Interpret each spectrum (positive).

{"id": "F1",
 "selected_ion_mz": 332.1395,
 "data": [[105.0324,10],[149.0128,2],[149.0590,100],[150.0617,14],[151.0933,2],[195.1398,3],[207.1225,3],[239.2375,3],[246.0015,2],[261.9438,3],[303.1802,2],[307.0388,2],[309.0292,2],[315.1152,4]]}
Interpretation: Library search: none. No formula scored well. RT = 2.1 min

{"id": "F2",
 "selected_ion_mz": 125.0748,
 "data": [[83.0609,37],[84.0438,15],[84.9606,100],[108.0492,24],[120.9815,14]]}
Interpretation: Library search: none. No formula scored well. Precursor loses NH3 to 108.0492. RT = 6.4 min

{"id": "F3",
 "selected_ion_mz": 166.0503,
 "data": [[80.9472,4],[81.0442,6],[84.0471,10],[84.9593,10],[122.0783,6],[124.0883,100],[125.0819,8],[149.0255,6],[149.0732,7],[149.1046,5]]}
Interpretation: Tentative composition C8H8NO3+. This spectrum alone may not be enough to confirm it. RT = 7.1 min

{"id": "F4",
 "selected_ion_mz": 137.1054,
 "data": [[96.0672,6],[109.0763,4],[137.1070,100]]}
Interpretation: Likely formula C8H12N2 ([M+H]+, ion C8H13N2+). RT = 9.1 min.
Assigned peaks: 137.1070 C8H13N2+ (precursor); 109.0763 C6H9N2+ (loss of C2H4)

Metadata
Acquired on: impact
Run type: blank
Method: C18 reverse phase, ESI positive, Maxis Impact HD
Study: Malawi Legume Study
Keywords: Stool, metabolomics
